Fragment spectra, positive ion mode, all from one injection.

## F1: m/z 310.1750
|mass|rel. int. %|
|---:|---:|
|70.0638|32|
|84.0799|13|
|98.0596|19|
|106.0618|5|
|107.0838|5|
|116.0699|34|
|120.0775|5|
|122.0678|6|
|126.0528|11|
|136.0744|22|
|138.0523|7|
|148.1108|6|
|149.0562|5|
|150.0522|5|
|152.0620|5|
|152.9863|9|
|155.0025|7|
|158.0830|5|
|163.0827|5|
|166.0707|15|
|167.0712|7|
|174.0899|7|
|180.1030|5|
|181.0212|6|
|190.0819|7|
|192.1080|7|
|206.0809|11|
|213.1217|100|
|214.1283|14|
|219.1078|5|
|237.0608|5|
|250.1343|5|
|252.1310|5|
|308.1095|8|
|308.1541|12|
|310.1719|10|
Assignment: [M+H]+ of C15H23N3O4; a weak lead is Pro-Pro-Pro, O=C(O)C1CCCN1C(=O)C1CCCN1C(=O)C1CCCN1 or something close to it. A better scan would help confirm this. Estimated probability 0.68. RT = 0.5 min.
Peaks:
- 70.0638 C4H8N+
- 84.0799 C5H10N+
- 98.0596 C5H8NO+
- 107.0838 C8H11+
- 116.0699 C5H10NO2+
- 126.0528 C6H8NO2+
- 136.0744 C8H10NO+
- 138.0523 C7H8NO2+
- 148.1108 C10H14N+
- 150.0522 C8H8NO2+
- 174.0899 C11H12NO+
- 181.0212 C7H5N2O4+
- 190.0819 C6H12N3O4+
- 206.0809 C11H12NO3+
- 213.1217 C10H17N2O3+ loss of C5H7NO
- 252.1310 C12H18N3O3+ loss of C3H6O
- 310.1719 precursor
Possible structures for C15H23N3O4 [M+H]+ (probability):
- 68% Pro-Pro-Pro, O=C(O)C1CCCN1C(=O)C1CCCN1C(=O)C1CCCN1
- 32% other

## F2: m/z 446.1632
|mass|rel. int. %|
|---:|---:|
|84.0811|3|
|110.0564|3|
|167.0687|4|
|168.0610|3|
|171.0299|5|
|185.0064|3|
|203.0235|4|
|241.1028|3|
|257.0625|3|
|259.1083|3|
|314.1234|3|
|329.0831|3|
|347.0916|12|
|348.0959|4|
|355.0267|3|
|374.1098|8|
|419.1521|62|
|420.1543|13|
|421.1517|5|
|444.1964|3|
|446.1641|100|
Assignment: Tentative formulas, best first: C17H29NNaO11+ (79% of fragment height). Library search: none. RT = 0.9 min

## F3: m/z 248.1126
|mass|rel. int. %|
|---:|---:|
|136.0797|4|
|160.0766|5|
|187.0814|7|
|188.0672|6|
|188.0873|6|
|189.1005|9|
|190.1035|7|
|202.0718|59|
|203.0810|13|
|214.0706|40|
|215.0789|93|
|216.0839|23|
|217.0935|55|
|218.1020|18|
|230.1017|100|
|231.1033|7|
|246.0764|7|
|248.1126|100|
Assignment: C11H14N5O2+; most likely C11H13N5O2 as [M+H]+. No structure assigned. Estimated probability 0.76. RT = 1.2 min.
Peaks:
- 214.0706 C10H8N5O+ loss of CH6O
- 218.1020 C10H12N5O+ loss of CH2O
- 230.1017 C11H12N5O+ loss of H2O
- 248.1126 precursor
Possible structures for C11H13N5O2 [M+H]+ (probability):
- 17% CC(CO)c1cn2c3nc[nH]c3c(=O)n(C)c2n1 (in silico)
- 83% other

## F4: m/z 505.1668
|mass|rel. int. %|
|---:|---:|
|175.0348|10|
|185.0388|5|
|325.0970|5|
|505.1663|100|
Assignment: C23H30NaO11+; most likely C23H30O11 as [M+Na]+. No structure assigned. A better scan would help confirm this. Estimated probability 0.90. RT = 1.2 min.
Peaks:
- 175.0348 C8H8NaO3+
- 185.0388 C6H10NaO5+
- 505.1663 precursor

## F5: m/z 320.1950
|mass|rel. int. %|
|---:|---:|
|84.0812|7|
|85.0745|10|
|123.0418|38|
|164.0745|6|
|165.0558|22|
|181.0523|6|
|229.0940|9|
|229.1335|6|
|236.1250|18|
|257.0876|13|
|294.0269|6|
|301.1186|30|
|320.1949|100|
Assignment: Fragments with one fitting formula: 85.0745 C4H9N2+, 84.0812 C5H10N+. Possible markers: 84.0812 (lysine or pipecolate immonium). Formula: undetermined. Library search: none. RT = 1.2 min

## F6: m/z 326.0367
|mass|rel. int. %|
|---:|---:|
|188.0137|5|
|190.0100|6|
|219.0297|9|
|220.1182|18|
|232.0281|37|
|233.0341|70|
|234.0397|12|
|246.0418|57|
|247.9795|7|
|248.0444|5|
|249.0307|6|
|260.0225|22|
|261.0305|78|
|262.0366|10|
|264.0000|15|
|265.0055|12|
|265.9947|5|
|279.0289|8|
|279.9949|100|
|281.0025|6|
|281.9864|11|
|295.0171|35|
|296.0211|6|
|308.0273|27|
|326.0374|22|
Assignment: [M+H]+ of C11H11N5O3S2, probably Urothion, CSc1c(C(O)CO)sc2nc3nc(N)[nH]c(=O)c3nc12. Estimated probability 0.77. RT = 2.0 min.
Peaks:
- 219.0297 C9H7N4OS+
- 246.0418 C10H8N5OS+ loss of CH4O2S
- 279.9949 C9H6N5O2S2+ loss of C2H6O
- 326.0374 precursor
Possible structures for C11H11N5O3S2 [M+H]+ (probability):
- 77% Urothion, CSc1c(C(O)CO)sc2nc3nc(N)[nH]c(=O)c3nc12
- 23% other

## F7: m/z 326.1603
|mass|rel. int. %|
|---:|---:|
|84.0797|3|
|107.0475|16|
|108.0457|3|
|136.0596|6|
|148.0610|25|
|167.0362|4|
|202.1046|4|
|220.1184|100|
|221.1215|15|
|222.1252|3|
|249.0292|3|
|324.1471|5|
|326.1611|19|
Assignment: Formula: undetermined. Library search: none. RT = 2.7 min

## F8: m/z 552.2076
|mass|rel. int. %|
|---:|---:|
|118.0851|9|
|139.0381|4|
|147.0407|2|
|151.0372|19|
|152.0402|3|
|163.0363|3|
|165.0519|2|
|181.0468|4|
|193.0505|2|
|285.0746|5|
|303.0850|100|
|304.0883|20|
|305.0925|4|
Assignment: Ion formula probably C26H34NO12+. Estimated probability 0.83. RT = 2.7 min.
Peaks:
- 151.0372 C8H7O3+
- 285.0746 C16H13O5+
- 303.0850 C16H15O6+

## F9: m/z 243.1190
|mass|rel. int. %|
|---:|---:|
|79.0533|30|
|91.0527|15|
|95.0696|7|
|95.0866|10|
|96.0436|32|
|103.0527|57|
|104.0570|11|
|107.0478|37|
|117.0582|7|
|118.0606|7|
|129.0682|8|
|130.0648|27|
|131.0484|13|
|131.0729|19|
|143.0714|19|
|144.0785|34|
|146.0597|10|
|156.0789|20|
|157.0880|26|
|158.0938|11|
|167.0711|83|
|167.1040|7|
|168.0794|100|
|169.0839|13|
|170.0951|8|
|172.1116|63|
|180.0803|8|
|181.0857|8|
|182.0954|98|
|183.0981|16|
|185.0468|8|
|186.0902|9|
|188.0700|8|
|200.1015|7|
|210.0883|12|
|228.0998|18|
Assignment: Formula: undetermined. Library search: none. RT = 3.0 min

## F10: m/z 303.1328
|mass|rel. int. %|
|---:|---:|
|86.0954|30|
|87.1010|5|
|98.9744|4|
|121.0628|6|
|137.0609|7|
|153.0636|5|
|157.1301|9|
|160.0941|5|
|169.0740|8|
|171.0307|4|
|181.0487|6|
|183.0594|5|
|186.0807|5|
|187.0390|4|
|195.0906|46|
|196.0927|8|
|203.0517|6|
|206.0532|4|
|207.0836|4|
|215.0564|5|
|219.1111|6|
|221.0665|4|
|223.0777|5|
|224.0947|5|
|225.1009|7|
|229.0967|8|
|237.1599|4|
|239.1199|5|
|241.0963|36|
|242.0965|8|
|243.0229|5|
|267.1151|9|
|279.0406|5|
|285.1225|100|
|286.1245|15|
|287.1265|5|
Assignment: Ion formula probably C16H19N2O4+. Estimated probability 0.54. RT = 3.1 min.
Peaks:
- 86.0954 C5H12N+
- 121.0628 C8H9O+
- 153.0636 C7H9N2O2+
- 160.0941 C7H14NO3+
- 169.0740 C11H9N2+
- 181.0487 C9H9O4+
- 187.0390 C11H7O3+
- 195.0906 C13H11N2+
- 219.1111 C12H15N2O2+ loss of C4H4O2
- 225.1009 C14H13N2O+ loss of C2H6O3
- 229.0967 C13H13N2O2+ loss of C3H6O2
- 241.0963 C14H13N2O2+ loss of C2H6O2
- 285.1225 C16H17N2O3+ loss of H2O

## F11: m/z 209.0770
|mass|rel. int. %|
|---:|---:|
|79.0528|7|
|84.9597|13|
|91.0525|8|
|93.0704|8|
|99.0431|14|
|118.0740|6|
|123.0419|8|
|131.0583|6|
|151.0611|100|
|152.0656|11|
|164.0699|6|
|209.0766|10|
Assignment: Ion formula probably C9H14NaO4+. Another ion of the same compound would help confirm this. Much of the strong signal is not assigned to this ion. RT = 3.2 min

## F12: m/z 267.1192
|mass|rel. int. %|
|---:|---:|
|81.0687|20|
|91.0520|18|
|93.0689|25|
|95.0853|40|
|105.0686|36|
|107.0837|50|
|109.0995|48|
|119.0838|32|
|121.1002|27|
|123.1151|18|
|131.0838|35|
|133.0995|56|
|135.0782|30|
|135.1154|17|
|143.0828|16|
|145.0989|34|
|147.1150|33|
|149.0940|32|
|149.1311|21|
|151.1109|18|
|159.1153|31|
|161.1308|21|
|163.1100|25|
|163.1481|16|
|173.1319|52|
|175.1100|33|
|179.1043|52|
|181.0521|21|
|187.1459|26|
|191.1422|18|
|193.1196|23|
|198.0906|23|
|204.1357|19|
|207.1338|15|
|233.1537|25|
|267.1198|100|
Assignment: Fragments with one fitting formula: 159.1153 C12H15+, 149.1311 C11H17+, 121.1002 C9H13+, 95.0853 C7H11+, 93.0689 C7H9+. Formula: undetermined. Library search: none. RT = 3.2 min

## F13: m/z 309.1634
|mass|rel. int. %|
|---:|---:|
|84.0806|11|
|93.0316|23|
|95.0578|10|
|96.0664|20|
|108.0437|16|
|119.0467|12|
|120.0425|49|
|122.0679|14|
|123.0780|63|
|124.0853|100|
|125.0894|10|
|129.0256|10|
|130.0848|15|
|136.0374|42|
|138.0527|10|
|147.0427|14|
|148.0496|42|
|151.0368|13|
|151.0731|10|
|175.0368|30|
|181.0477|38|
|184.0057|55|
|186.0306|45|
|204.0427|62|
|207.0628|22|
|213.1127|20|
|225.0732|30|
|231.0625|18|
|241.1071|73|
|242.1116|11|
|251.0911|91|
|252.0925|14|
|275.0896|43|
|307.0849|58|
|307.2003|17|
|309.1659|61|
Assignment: Probably not a sample metabolite as such: calcium adduct ion, CaC12H31NO3S+. Estimated probability 0.55. RT = 3.2 min

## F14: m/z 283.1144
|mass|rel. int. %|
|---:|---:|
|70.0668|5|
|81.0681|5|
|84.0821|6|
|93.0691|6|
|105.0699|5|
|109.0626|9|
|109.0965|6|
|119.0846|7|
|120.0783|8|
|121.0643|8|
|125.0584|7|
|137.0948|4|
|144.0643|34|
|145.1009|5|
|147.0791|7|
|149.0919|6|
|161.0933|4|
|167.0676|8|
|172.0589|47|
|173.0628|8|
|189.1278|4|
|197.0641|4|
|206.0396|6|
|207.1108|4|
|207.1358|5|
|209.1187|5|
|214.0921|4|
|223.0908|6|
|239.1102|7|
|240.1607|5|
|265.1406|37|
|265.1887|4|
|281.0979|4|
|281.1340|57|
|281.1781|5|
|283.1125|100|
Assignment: Losses from the precursor: C2H4O2 to 223.0908. Fragments with one fitting formula: 144.0643 C6H10NO3+, 119.0846 C9H11+, 105.0699 C8H9+, 93.0691 C7H9+. Formula: undetermined. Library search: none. RT = 3.3 min

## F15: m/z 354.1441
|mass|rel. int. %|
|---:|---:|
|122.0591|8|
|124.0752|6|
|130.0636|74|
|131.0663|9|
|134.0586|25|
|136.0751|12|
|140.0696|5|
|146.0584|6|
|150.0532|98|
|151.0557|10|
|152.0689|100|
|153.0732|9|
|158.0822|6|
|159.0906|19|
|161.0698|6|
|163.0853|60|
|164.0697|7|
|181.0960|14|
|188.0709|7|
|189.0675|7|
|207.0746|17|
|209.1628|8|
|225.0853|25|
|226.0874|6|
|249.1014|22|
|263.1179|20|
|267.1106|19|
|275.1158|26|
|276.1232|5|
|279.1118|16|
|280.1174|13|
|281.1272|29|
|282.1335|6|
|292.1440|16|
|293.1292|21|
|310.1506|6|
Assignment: C19H20N3O4+; most likely C19H19N3O4 as [M+H]+. No structure assigned. Estimated probability 0.86. RT = 3.4 min.
Peaks:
- 122.0591 C7H8NO+
- 124.0752 C7H10NO+
- 130.0636 C9H8N+
- 134.0586 C8H8NO+
- 136.0751 C8H10NO+
- 140.0696 C7H10NO2+
- 146.0584 C9H8NO+
- 150.0532 C8H8NO2+
- 152.0689 C8H10NO2+
- 159.0906 C10H11N2+
- 161.0698 C9H9N2O+
- 163.0853 C9H11N2O+
- 164.0697 C9H10NO2+
- 181.0960 C9H13N2O2+
- 189.0675 C15H9+
- 207.0746 C10H11N2O3+
- 225.0853 C10H13N2O4+
- 249.1014 C16H13N2O+
- 263.1179 C17H15N2O+ loss of C2H5NO3
- 267.1106 C16H15N2O2+ loss of C3H5NO2
- 275.1158 C18H15N2O+ loss of CH5NO3
- 279.1118 C17H15N2O2+ loss of C2H5NO2
- 281.1272 C17H17N2O2+ loss of C2H3NO2
- 292.1440 C18H18N3O+ loss of CH2O3
- 310.1506 C18H20N3O2+ loss of CO2
Possible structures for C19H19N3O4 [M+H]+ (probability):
- 46% Cc1ncc(CO)c(C2NC(C(=O)O)Cc3c2[nH]c2ccccc32)c1O
- 9% Cc1ncc(CO)c(C=NC(Cc2c[nH]c3ccccc23)C(=O)O)c1O
- 3% O=C(O)C1=CC(=CC=NC(Cc2c[nH]c3ccccc23)C(=O)O)CCN1
- 42% other

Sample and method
Sample origin: Homo sapiens
Mass spectrometer: maXis
Study design: Human fecal samples analysed by untargeted LC-MS metabolomics.
Preparation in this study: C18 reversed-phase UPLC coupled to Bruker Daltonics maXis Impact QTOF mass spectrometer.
Material: feces
Method: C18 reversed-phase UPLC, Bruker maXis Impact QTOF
Dataset: ONR - Human- QTOF
MassIVE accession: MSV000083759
